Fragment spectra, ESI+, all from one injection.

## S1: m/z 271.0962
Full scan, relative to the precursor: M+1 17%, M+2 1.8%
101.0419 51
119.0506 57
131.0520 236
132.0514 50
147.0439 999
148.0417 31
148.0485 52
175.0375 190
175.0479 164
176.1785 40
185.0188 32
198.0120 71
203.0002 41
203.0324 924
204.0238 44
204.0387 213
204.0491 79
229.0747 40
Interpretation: Composition C16H15O4+; not identified further. A better scan would help confirm this. Observed at 0.9 min. Collision energy 20.

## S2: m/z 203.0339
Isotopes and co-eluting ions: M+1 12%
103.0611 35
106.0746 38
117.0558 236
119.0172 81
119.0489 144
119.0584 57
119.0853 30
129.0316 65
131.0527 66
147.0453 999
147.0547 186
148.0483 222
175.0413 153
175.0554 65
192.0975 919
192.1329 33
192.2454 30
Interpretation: Composition C11H7O4+; not identified further. May be an in-source fragment. Much of the strong signal is not assigned to this ion. Observed at 0.9 min. Collision energy 20.

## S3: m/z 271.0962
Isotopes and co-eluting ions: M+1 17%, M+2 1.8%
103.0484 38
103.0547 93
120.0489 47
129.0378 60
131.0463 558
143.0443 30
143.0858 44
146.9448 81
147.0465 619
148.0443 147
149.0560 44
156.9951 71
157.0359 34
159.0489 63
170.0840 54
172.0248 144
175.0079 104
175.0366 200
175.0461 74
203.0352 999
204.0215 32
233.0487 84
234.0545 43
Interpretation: Composition C16H15O4+; not identified further. A better scan would help confirm this. Much of the strong signal is not assigned to this ion. Observed at 0.9 min. Collision energy 20.

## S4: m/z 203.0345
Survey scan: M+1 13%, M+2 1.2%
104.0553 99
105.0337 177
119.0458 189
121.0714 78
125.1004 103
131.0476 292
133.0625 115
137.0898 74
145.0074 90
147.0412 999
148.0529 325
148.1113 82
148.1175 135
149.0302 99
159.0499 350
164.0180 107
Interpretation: Ion formula probably C11H7O4+. May be an in-source fragment. Much of the strong signal is not assigned to this ion. Observed at 0.9 min. Collision energy 20.

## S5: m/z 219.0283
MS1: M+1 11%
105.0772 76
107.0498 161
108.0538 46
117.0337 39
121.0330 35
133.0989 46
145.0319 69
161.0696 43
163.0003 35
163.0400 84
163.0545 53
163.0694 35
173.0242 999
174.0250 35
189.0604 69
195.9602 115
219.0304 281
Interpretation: Ion formula probably C11H7O5+. Observed at 1.1 min. Collision energy 20.

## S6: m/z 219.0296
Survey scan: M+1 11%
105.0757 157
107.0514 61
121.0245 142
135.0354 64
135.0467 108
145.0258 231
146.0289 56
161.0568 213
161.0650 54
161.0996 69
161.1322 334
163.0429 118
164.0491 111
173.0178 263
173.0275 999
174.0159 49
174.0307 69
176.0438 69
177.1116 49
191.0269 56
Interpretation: Ion formula probably C11H7O5+. A better scan would help confirm this. Much of the strong signal is not assigned to this ion. Observed at 1.1 min. Collision energy 20.

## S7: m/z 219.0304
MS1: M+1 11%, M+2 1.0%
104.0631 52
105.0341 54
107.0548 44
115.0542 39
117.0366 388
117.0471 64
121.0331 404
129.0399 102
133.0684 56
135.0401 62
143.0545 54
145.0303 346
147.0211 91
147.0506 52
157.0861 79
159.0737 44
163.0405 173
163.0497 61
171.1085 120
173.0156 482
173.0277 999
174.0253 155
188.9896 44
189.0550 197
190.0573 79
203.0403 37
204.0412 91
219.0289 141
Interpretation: Ion formula probably C11H7O5+. A better scan would help confirm this. Much of the strong signal is not assigned to this ion. Observed at 1.1 min. Collision energy 20.

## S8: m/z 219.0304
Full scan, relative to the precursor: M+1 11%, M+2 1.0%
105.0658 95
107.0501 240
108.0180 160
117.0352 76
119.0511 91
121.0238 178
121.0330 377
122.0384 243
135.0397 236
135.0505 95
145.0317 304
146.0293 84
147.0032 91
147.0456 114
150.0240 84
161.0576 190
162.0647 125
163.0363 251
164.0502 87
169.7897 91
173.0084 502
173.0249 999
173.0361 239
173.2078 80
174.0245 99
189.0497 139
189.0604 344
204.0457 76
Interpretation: Ion formula probably C11H7O5+. A better scan would help confirm this. Much of the strong signal is not assigned to this ion. Observed at 1.1 min. Collision energy 20.

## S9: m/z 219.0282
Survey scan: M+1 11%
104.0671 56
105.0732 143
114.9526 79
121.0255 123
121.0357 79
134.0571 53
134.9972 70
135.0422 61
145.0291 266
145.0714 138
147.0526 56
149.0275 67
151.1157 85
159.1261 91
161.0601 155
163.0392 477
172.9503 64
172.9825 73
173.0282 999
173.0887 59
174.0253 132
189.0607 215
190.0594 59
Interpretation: Ion formula probably C11H7O5+. A better scan would help confirm this. Much of the strong signal is not assigned to this ion. Observed at 1.1 min. Collision energy 20.

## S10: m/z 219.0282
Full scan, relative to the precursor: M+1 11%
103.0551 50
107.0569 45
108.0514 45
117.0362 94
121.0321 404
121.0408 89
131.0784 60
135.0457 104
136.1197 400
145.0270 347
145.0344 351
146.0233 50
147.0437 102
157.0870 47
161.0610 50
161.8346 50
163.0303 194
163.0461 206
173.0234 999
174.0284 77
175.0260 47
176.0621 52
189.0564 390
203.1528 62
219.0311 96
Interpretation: Ion formula probably C11H7O5+. Much of the strong signal is not assigned to this ion. Observed at 1.1 min. Collision energy 20.

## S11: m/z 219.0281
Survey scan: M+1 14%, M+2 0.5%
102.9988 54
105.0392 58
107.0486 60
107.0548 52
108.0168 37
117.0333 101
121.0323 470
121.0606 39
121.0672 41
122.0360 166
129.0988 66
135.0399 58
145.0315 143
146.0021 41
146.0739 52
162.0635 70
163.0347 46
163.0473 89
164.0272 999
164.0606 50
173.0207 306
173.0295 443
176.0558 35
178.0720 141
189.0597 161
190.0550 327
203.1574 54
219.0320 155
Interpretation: Ion formula probably C11H7O5+. A better scan would help confirm this. Much of the strong signal is not assigned to this ion. Observed at 1.1 min. Collision energy 20.

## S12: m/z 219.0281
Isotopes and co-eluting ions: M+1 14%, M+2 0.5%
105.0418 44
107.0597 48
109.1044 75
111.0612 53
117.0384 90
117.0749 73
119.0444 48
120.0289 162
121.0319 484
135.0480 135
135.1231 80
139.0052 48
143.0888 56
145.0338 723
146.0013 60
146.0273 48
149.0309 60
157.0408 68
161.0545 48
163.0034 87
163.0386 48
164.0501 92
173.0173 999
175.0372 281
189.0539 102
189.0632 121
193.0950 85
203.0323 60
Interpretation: Ion formula probably C11H7O5+. A better scan would help confirm this. Much of the strong signal is not assigned to this ion. Observed at 1.1 min. Collision energy 20.

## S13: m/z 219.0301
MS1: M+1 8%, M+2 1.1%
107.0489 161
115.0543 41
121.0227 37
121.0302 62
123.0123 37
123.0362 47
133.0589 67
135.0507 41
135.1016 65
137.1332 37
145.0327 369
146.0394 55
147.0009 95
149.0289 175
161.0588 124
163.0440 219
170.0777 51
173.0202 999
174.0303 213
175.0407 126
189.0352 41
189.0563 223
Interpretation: Ion formula probably C11H7O5+. A better scan would help confirm this. Much of the strong signal is not assigned to this ion. Observed at 1.1 min. Collision energy 20.

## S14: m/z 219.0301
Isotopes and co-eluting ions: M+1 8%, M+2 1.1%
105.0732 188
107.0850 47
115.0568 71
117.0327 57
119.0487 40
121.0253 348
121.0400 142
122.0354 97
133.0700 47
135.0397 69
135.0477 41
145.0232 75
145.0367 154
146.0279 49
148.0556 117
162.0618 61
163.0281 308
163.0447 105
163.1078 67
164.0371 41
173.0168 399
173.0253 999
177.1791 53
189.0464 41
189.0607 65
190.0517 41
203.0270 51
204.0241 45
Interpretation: Ion formula probably C11H7O5+. A better scan would help confirm this. Much of the strong signal is not assigned to this ion. Observed at 1.1 min. Collision energy 20.

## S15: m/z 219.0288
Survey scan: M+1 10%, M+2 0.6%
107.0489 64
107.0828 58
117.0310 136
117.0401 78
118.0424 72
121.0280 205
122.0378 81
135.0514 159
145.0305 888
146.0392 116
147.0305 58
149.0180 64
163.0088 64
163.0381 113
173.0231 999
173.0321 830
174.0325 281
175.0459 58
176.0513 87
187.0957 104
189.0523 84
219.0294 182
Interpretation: Ion formula probably C11H7O5+. A better scan would help confirm this. Observed at 1.1 min. Collision energy 20.

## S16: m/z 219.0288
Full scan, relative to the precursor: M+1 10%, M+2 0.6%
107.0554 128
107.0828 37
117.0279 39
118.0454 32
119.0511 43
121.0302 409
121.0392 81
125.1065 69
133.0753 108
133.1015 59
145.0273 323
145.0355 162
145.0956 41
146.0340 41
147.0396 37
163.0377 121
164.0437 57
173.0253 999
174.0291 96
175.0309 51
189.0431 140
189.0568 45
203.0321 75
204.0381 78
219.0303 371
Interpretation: Ion formula probably C11H7O5+. A better scan would help confirm this. Observed at 1.1 min. Collision energy 20.

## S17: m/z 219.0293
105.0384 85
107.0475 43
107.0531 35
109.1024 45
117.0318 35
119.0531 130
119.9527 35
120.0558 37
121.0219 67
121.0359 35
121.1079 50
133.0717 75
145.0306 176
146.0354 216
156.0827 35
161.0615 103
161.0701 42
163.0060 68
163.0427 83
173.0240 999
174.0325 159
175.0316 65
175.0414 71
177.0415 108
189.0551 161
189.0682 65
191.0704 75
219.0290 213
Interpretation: Ion formula probably C11H7O5+. Observed at 1.1 min. Collision energy 20.

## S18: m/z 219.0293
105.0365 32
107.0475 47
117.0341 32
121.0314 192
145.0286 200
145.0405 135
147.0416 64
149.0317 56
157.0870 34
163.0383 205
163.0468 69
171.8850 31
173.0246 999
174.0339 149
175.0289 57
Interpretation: Ion formula probably C11H7O5+. Observed at 1.1 min. Collision energy 20.

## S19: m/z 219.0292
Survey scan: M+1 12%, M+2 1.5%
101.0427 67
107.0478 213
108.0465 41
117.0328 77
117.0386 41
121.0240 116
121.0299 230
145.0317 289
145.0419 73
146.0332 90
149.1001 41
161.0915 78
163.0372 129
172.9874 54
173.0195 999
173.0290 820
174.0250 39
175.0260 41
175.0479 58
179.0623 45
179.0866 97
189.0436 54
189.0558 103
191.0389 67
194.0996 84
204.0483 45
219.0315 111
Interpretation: Ion formula probably C11H7O5+. A better scan would help confirm this. Much of the strong signal is not assigned to this ion. Observed at 1.2 min. Collision energy 20.

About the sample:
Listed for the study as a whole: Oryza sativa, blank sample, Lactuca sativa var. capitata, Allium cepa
Instrument: Waters Xevo G2 Q-Tof
Sample metadata: tissue: flower bud, flower; organism: Glehnia littoralis
Project: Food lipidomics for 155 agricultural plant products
